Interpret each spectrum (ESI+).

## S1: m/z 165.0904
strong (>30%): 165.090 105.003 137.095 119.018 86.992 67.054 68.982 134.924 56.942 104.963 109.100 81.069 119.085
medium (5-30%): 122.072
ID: The ion is C10H13O2+. This scan alone may not settle the call. Retention 13.8 min.

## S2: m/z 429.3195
strong (>30%): 165.090 [C10H13O2+] 57.069 [C4H9+] 359.029 71.085 [C5H11+] 91.057
medium (5-30%): 73.046 85.100 [C6H13+] 95.085 [C7H11+] 167.055 [C5H11O6+] 81.069 [C6H9+] 163.111 [C11H15O+] 205.122 [C13H17O2+] 69.033 [C4H5O+] 69.069 [C5H9+]
ID: Ion C24H45O6+, likely [M+H]+ of C24H44O6; structure open. Estimated probability 0.73. Retention 13.8 min.
Structure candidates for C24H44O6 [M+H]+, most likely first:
  Stearolac, CCCCCCCCCCCCCCCCCC(=O)OC(C)C(=O)OC(C)C(=O)O: 36%
  other: 64%

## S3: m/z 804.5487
strong (>30%): 146.981 [C2H5NaO4P+] 86.096 [C5H12N+] 621.484 [C41H65O4+] 184.072
medium (5-30%): 313.273 95.085 [C7H11+] 57.069 [C4H9+] 71.072 71.085 [C5H11+] 81.069 [C6H9+] 745.478 91.053 [C7H7+] 67.054 [C5H7+] 599.502
ID: Ion C44H80NNaO8P+, likely [M+Na]+ of C44H80NO8P; structure open. Class: Glycerophospholipids. Estimated probability 0.74. Retention 13.9 min.

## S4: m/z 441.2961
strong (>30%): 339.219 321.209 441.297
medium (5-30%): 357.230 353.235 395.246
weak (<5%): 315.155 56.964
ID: Ion formula probably C26H42NaO4+. This scan alone may not settle the call. Much of the strong signal is not assigned to this ion. Retention 13.8 min.

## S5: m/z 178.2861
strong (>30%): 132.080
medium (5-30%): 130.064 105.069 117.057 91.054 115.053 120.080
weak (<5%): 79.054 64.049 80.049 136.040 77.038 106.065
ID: Formula: undetermined. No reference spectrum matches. Retention 13.7 min.

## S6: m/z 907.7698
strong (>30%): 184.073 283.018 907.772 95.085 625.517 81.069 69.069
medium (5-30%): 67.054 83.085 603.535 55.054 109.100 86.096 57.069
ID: Fragments with one fitting formula: 109.100 C8H13+, 95.085 C7H11+, 86.096 C5H12N+, 83.085 C6H11+, 81.069 C6H9+, 69.069 C5H9+, 67.054 C5H7+, 57.069 C4H9+, 55.054 C4H7+. Formula: undetermined. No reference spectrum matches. Retention 13.9 min.

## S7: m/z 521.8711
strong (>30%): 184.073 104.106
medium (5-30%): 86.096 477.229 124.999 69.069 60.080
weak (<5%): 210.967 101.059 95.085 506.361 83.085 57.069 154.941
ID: Fragments with one fitting formula: 104.106 C5H14NO+, 86.096 C5H12N+, 69.069 C5H9+, 60.080 C3H10N+. Commonly read as 104.106 (choline), though other structures fit. Formula: undetermined. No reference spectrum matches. Retention 13.7 min.

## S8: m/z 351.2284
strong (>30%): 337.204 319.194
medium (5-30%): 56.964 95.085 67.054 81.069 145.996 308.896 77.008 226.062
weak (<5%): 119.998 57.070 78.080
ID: The ion is C19H36KO3+. This ion alone may not settle the call. Much of the strong signal is not assigned to this ion. Retention 13.8 min.

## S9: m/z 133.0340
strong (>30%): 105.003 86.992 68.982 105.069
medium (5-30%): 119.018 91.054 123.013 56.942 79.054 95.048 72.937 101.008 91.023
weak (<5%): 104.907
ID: Likely magnesium adduct ion: MgC3H9O4+. Estimated probability 0.97. Retention 13.9 min.

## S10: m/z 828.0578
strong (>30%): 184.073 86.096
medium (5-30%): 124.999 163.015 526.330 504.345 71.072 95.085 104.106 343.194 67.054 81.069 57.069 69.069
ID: Fragments with one fitting formula: 104.106 C5H14NO+, 95.085 C7H11+, 86.096 C5H12N+, 81.069 C6H9+, 69.069 C5H9+, 67.054 C5H7+, 57.069 C4H9+. Formula: undetermined. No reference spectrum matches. Retention 13.8 min.

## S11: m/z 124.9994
strong (>30%): 98.983 [H4O4P+] 124.999 [C2H6O4P+ precursor]
medium (5-30%): 62.935 61.927 79.054 55.054 108.940 80.946 95.048 60.930 97.064
weak (<5%): 110.956 96.067 97.028
ID: Ion formula probably C2H6O4P+. Possibly formed in the source. Estimated probability 0.88. Retention 13.8 min.

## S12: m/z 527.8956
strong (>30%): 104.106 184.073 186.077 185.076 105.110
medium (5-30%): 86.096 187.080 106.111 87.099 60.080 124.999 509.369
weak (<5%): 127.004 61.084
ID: Fragments with one fitting formula: 104.106 C5H14NO+, 86.096 C5H12N+, 60.080 C3H10N+. Commonly read as 104.106 (choline), though other structures fit. Formula: undetermined. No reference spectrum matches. Retention 13.7 min.

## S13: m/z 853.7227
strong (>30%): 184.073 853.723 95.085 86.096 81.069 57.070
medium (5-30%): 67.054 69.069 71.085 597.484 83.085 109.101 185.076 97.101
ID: Fragments with one fitting formula: 109.101 C8H13+, 97.101 C7H13+, 95.085 C7H11+, 86.096 C5H12N+, 83.085 C6H11+, 81.069 C6H9+, 71.085 C5H11+, 69.069 C5H9+, 67.054 C5H7+, 57.070 C4H9+. Formula: undetermined. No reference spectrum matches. Retention 13.9 min.

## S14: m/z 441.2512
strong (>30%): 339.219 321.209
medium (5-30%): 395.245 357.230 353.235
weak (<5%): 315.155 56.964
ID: Formula candidates: C20H43O6P2+ (score 0.74, explains 85%); C21H37N4O4S+ (score 0.21, explains 81%). Top candidate: [M+H]+ of C20H42O6P2. Under C20H43O6P2+: fragment formulas: 395.245 C19H41O4P2+, 357.230 C16H39O4P2+, 353.235 C17H39O3P2+, 339.219 C16H37O3P2+. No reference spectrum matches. Retention 13.8 min.

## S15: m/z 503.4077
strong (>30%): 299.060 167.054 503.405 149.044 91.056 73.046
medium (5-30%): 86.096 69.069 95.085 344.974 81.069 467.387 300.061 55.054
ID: Fragments with one fitting formula: 149.044 C5H9O5+, 95.085 C7H11+, 86.096 C5H12N+, 81.069 C6H9+, 69.069 C5H9+, 55.054 C4H7+. Commonly read as 86.096 (leucine or isoleucine immonium), though other structures fit. Formula: undetermined. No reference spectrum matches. Retention 13.9 min.

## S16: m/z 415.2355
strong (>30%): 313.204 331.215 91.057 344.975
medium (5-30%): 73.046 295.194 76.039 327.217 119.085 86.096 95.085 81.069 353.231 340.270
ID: Fragments with one fitting formula: 119.085 C9H11+, 95.085 C7H11+, 86.096 C5H12N+, 81.069 C6H9+, 76.039 C2H6NO2+. Formula candidates: C19H35N4O4S+ (score 0.18, explains 66%). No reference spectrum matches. Retention 13.8 min.

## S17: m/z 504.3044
strong (>30%): 461.262 86.096 [C5H12N+] 341.304
medium (5-30%): 443.252 [C21H41NaO6P+] 120.965 163.015 195.002 [C3H9NaO6P+] 124.999 300.062 167.055 445.271 299.060 184.073 91.057
ID: Tentatively the lipid LPE 18:0 (C23H48NO7P, [M+Na]+). Estimated probability 0.52. Retention 13.8 min.

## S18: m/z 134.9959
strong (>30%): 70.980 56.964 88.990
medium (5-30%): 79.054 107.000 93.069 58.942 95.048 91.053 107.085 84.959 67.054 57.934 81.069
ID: Likely calcium adduct ion: CaC2H7O4+. Estimated probability 0.93. Retention 13.8 min.

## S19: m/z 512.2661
strong (>30%): 76.039 [C2H6NO2+]
medium (5-30%): 321.257 339.267 [C24H35O+] 85.064 [C5H9O+] 133.100 [C10H13+] 159.116 [C12H15+] 145.100 [C11H13+] 81.069 [C6H9+] 157.100 [C12H13+] 95.085 [C7H11+] 107.084 [C8H11+] 211.147 [C16H19+] 149.132 [C11H17+] 161.132 [C12H17+]
ID: Ion C26H42NO7S+, likely [M+H]+ of C26H41NO7S; structure open. Estimated probability 0.72. Retention 13.8 min.
Structure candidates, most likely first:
  CC(CCC(=O)NCC(=O)O)C1CCC2C3CC=C4CC(OS(=O)(=O)O)CCC4(C)C3CCC12C as [M+H]+: 16%
  CC(CCC(=O)NCC(=O)O)C1CCC2C3C(O)CC4CC(OS(=O)(=O)O)CCC4(C)C3CCC12C as [M+H-H2O]+: 5%
  other: 79%

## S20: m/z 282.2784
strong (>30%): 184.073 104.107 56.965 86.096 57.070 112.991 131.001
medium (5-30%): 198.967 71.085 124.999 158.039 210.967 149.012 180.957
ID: Fragments with one fitting formula: 104.107 C5H14NO+, 86.096 C5H12N+, 71.085 C5H11+, 57.070 C4H9+. Commonly read as 104.107 (choline), though other structures fit. Formula: undetermined. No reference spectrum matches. Retention 13.7 min.

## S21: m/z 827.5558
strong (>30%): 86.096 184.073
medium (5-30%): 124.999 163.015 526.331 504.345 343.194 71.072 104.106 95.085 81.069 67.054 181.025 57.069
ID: Fragments with one fitting formula: 104.106 C5H14NO+, 95.085 C7H11+, 86.096 C5H12N+, 81.069 C6H9+, 67.054 C5H7+, 57.069 C4H9+. Commonly read as 104.106 (choline), though other structures fit. Formula: undetermined. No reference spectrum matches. Retention 13.8 min.

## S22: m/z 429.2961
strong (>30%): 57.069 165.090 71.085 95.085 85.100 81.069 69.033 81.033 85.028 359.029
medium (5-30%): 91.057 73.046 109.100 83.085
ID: Fragments with one fitting formula: 165.090 C10H13O2+, 109.100 C8H13+, 95.085 C7H11+, 85.100 C6H13+, 85.028 C4H5O2+, 83.085 C6H11+, 81.069 C6H9+, 81.033 C5H5O+, 71.085 C5H11+, 69.033 C4H5O+, 57.069 C4H9+. Formula candidates: C25H42NaO4+ (score 0.34, explains 87%). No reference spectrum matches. Retention 13.9 min.

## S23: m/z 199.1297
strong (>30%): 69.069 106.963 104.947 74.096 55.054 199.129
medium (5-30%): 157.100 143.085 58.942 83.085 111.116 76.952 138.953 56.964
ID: Fragments with one fitting formula: 74.096 C4H12N+. Formula: undetermined. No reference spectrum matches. Retention 13.9 min.

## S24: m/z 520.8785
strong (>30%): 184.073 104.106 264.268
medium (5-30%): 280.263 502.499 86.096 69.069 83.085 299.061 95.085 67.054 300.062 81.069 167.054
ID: Fragments with one fitting formula: 104.106 C5H14NO+, 95.085 C7H11+, 86.096 C5H12N+, 83.085 C6H11+, 81.069 C6H9+, 69.069 C5H9+, 67.054 C5H7+. Commonly read as 104.106 (choline), though other structures fit. Formula: undetermined. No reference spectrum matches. Retention 13.7 min.

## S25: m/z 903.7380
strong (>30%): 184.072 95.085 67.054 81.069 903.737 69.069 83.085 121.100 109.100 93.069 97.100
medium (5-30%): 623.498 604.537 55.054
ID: Fragments with one fitting formula: 121.100 C9H13+, 109.100 C8H13+, 97.100 C7H13+, 95.085 C7H11+, 93.069 C7H9+, 83.085 C6H11+, 81.069 C6H9+, 69.069 C5H9+, 67.054 C5H7+, 55.054 C4H7+. Formula: undetermined. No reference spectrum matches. Retention 13.9 min.

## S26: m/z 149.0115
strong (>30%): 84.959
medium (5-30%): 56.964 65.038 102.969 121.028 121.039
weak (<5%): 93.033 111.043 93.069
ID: Likely calcium adduct ion: CaC3H9O4+. This scan alone may not settle the call. Estimated probability 0.94. Retention 13.8 min.

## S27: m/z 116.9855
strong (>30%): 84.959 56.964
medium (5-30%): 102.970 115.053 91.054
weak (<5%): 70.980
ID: Reads as inorganic or metal-containing ion. Estimated probability 0.80. Retention 13.8 min.

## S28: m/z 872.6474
strong (>30%): 146.981 [C2H5NaO4P+] 86.096 [C5H12N+] 69.069 [C5H9+] 83.085 [C6H11+] 97.100 [C7H13+] 57.069 [C4H9+] 55.054 [C4H7+]
medium (5-30%): 689.582 [C47H77O3+] 71.085 [C5H11+] 813.573 [C47H83NaO7P+] 81.069 [C6H9+] 111.116 [C8H15+] 85.101 [C6H13+] 95.085 [C7H11+]
ID: Ion formula probably C50H92NNaO7P+. Estimated probability 0.56. Retention 13.9 min.

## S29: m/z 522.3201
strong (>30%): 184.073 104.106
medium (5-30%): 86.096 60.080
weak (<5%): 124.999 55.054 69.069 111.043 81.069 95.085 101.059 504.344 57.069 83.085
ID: Fragments with one fitting formula: 104.106 C5H14NO+, 86.096 C5H12N+, 60.080 C3H10N+. Commonly read as 104.106 (choline), though other structures fit. Formula: undetermined. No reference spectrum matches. Retention 13.8 min.

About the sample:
Organism or sample type: Homo sapiens
Acquired on: Orbitrap Fusion Lumos
Preparation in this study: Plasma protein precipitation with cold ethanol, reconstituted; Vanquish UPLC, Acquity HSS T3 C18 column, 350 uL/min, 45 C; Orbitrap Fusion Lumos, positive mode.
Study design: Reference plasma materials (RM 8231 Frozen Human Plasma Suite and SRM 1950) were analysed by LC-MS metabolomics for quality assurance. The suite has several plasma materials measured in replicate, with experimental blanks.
Method: C18 HSS T3, positive mode
Extract: cold ethanol protein precipitation
Material: plasma (NIST SRM 1950)
Title: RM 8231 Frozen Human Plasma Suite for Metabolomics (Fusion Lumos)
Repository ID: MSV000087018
